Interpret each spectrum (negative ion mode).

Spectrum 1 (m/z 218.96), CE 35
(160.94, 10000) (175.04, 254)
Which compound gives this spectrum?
Composition C8H5Cl2O3-; not identified further. A better scan would help confirm this. tR 34.9 min.

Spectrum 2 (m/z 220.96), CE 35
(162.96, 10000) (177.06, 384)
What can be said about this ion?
Composition C8H5Cl2O3-; not identified further. What was isolated is the M+2 isotope of that ion. tR 35.0 min.

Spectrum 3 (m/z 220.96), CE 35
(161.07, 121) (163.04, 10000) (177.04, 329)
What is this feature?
Best ion formula, uncertain: C8H5Cl2O3-. What was isolated is the M+2 isotope of that ion. tR 35.0 min.

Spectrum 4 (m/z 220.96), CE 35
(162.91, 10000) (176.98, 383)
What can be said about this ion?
Best ion formula, uncertain: C8H5Cl2O3-. What was isolated is the M+2 isotope of that ion. tR 35.0 min.

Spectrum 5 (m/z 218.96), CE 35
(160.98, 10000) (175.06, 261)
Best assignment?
Best ion formula, uncertain: C8H5Cl2O3-. tR 34.9 min.

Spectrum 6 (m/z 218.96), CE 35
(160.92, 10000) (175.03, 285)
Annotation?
Best ion formula, uncertain: C8H5Cl2O3-. A better scan would help confirm this. tR 35.0 min.

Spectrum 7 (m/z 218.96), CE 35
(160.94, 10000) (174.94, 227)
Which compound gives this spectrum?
Best ion formula, uncertain: C8H5Cl2O3-. tR 35.0 min.

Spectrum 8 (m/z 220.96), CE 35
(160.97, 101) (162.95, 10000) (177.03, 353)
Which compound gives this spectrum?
Best ion formula, uncertain: C8H5Cl2O3-. What was isolated is the M+2 isotope of that ion. tR 35.0 min.

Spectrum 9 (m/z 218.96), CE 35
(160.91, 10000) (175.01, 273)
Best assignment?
Best ion formula, uncertain: C8H5Cl2O3-. A better scan would help confirm this. tR 35.0 min.

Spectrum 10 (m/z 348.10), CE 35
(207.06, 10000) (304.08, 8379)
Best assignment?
[M-H]- of C16H19N3O4S; a weak lead is Ampicillin, CC1(C)SC2C(NC(=O)C(N)c3ccccc3)C(=O)N2C1C(=O)O or something close to it. A better scan would help confirm this. (p = 0.68). tR 35.1 min.
Possible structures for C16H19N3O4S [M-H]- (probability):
- 0.68 Ampicillin, CC1(C)SC2C(NC(=O)C(N)c3ccccc3)C(=O)N2C1C(=O)O
- 0.03 Penicillin T, CC1(C)SC2C(NC(=O)Cc3ccc(N)cc3)C(=O)N2C1C(=O)O
- 0.29 something else

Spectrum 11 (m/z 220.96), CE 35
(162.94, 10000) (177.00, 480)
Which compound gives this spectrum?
Tentatively 2,4-Dichlorophenoxyacetic acid, O=C(O)COc1ccc(Cl)cc1Cl (C8H6Cl2O3, [M-H]-). What was isolated is the M+2 isotope of that ion. (p = 0.64). tR 34.9 min.

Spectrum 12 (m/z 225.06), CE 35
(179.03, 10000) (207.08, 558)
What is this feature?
Best ion formula, uncertain: C7H13O8-. A better scan would help confirm this. tR 35.0 min.

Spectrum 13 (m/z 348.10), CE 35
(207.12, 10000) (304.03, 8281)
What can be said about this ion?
Best ion formula, uncertain: C16H18N3O4S-. A better scan would help confirm this. tR 35.0 min.

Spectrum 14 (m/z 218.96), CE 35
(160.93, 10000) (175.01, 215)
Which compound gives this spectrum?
Best ion formula, uncertain: C8H5Cl2O3-. tR 34.9 min.

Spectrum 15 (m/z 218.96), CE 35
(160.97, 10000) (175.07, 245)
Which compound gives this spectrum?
Best ion formula, uncertain: C8H5Cl2O3-. tR 35.1 min.

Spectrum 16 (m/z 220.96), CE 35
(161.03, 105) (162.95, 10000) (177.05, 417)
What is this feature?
Composition C8H5Cl2O3-; not identified further. What was isolated is the M+2 isotope of that ion. tR 35.1 min.

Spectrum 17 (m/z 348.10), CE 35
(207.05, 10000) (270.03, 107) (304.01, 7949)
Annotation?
[M-H]- of C16H19N3O4S; a weak lead is Ampicillin, CC1(C)SC2C(NC(=O)C(N)c3ccccc3)C(=O)N2C1C(=O)O or something close to it. A better scan would help confirm this. (p = 0.68). tR 35.1 min.
Possible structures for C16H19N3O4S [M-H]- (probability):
- 0.68 Ampicillin, CC1(C)SC2C(NC(=O)C(N)c3ccccc3)C(=O)N2C1C(=O)O
- 0.03 Penicillin T, CC1(C)SC2C(NC(=O)Cc3ccc(N)cc3)C(=O)N2C1C(=O)O
- 0.29 something else

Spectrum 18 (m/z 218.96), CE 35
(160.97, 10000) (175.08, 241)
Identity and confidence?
Best ion formula, uncertain: C8H5Cl2O3-. A better scan would help confirm this. tR 35.1 min.

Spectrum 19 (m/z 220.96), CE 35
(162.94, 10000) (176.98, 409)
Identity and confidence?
Best ion formula, uncertain: C8H5Cl2O3-. What was isolated is the M+2 isotope of that ion. tR 35.1 min.

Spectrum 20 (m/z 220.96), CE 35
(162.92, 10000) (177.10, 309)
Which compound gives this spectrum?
Best ion formula, uncertain: C8H5Cl2O3-. What was isolated is the M+2 isotope of that ion. tR 34.9 min.

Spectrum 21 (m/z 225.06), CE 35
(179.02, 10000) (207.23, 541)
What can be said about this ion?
Best ion formula, uncertain: C7H13O8-. A better scan would help confirm this. (p = 0.88). tR 35.1 min.

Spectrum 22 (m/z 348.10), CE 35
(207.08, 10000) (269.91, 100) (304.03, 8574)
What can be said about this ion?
Best ion formula, uncertain: C16H18N3O4S-. A better scan would help confirm this. tR 35.1 min.

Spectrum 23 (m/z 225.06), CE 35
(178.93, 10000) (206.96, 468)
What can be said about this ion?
Best ion formula, uncertain: C7H13O8-. A better scan would help confirm this. tR 34.9 min.

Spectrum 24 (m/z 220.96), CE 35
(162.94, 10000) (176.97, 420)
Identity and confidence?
Best ion formula, uncertain: C8H5Cl2O3-. What was isolated is the M+2 isotope of that ion. tR 34.9 min.

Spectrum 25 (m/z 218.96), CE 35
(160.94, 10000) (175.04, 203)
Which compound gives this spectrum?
Composition C8H5Cl2O3-; not identified further. A better scan would help confirm this. tR 35.1 min.

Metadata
Listed for the study as a whole: Jatropha curcas, blank sample
Mass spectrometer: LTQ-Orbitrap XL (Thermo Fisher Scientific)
This injection: organism: Jatropha curcas; isolate: KDRI2022_SE15_JC0004; dev stage: stage 4
Title: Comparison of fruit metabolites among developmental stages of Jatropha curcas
